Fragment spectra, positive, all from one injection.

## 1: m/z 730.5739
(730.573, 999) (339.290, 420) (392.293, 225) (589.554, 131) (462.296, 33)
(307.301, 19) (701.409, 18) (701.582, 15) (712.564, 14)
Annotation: A weak lead: PE O-36:2, C41H80NO7P, [M+H]+. It comes off at 7.6 min.
Peak formulas, by exact mass: 307.301 = C21H39O+; 339.290 = C21H39O3+; 462.296 = C23H45NO6P+; 589.554 = C39H73O3+; 730.573 = precursor

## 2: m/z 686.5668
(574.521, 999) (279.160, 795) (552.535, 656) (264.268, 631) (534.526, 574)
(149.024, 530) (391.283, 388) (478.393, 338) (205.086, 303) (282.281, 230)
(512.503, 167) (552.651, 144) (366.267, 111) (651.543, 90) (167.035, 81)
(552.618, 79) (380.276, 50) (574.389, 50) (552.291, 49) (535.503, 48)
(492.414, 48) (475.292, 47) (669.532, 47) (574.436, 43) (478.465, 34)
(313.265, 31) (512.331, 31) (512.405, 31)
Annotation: Composition C43H76NO5+; not identified further. A better scan would help confirm this. It comes off at 7.8 min.
Peak formulas, by exact mass: 149.024 = C8H5O3+; 167.035 = C8H7O4+; 205.086 = C12H13O3+; 264.268 = C18H34N+; 279.160 = C16H23O4+; 282.281 = C18H36NO+; 366.267 = C21H36NO4+; 391.283 = C24H39O4+; 478.393 = C29H52NO4+; 512.503 = C32H66NO3+; 534.526 = C35H68NO2+; 552.535 = C35H70NO3+; 574.521 = C37H68NO3+

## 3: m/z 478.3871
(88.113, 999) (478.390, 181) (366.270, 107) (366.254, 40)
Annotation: Tentative composition C29H52NO4+. A better scan would help confirm this. It comes off at 7.8 min.
Peak formulas, by exact mass: 88.113 = C5H14N+; 478.390 = precursor

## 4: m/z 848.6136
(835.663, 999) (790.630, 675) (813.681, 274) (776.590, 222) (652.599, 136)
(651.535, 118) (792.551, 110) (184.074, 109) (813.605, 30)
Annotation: Tentative composition C49H87NO8P+. A better scan would help confirm this. It comes off at 7.6 min.

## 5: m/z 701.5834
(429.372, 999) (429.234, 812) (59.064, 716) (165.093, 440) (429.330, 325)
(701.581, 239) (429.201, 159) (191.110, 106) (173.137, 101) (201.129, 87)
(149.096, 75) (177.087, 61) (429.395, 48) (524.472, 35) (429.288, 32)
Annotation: Composition C43H77N2O5+; not identified further. Another ion of the same compound would help confirm this. It comes off at 7.6 min.

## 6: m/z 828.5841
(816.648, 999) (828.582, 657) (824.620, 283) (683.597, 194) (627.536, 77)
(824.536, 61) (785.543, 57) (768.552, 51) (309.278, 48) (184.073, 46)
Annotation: Composition C47H84NNaO7P+; not identified further. Another ion of the same compound would help confirm this. Some main peaks are unassigned, so the spectrum may be mixed. It comes off at 7.7 min.

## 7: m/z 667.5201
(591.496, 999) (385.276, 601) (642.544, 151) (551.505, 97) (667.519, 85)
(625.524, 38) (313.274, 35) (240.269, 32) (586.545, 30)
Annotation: Tentative composition C41H72NaO5+. Another ion of the same compound would help confirm this. It comes off at 7.8 min.
Peak formulas, by exact mass: 385.276 = C25H37O3+

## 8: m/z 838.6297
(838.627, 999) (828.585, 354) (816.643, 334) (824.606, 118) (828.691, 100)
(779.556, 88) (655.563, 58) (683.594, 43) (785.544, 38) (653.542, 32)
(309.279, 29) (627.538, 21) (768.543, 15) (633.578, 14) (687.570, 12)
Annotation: Tentative composition C46H90NNaO8P+. It comes off at 7.7 min.

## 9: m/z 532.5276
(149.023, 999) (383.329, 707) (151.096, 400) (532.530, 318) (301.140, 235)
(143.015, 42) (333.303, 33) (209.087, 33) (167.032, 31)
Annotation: Tentative composition C32H70NO4+. A better scan would help confirm this. It comes off at 7.7 min.

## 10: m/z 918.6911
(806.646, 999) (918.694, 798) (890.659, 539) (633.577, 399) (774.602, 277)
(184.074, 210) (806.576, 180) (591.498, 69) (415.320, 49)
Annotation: A weak lead: PC 46:6, C54H96NO8P, [M+H]+. It comes off at 7.8 min.
Peak formulas, by exact mass: 184.074 = C5H15NO4P+; 415.320 = C27H43O3+; 591.498 = C37H67O5+; 774.602 = C43H85NO8P+; 806.576 = C46H81NO8P+; 890.659 = C52H93NO8P+ loss of C2H4; 918.694 = precursor

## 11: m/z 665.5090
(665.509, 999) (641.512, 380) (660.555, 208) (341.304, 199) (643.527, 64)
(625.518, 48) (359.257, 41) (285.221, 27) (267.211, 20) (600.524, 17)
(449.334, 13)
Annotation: Composition C41H70NaO5+; not identified further. Another ion of the same compound would help confirm this. It comes off at 7.7 min.

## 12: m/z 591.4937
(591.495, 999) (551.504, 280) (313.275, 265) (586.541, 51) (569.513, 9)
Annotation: Tentative composition C35H68NaO5+. It comes off at 7.8 min.
Peak formulas, by exact mass: 313.275 = C19H37O3+; 591.495 = precursor

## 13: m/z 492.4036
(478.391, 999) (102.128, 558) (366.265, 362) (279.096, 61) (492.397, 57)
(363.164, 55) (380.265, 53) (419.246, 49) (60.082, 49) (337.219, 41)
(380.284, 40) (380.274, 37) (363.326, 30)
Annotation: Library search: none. Ranked ion formulas (unconfirmed): C30H54NO4+ 0.65. If right, neutral C30H53NO4, [M+H]+. Under C30H54NO4+: fragments: 478.391 C29H52NO4+, 366.265 C21H36NO4+, 102.128 C6H16N+. It comes off at 7.8 min.

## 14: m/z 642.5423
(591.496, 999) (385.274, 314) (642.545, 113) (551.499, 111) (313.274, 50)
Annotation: Tentative composition C41H72NO4+. It comes off at 7.8 min.

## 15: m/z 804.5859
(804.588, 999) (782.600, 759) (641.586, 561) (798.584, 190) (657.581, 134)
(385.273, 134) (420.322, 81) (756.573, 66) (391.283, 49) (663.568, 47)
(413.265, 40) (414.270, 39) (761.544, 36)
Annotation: Tentative composition C45H84NNaO7P+. It comes off at 7.7 min.

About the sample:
Organism or sample type: Mus musculus
Material: retinal tissue
Time: 1 year old
Method: QTOF positive mode
Sex: male
Project: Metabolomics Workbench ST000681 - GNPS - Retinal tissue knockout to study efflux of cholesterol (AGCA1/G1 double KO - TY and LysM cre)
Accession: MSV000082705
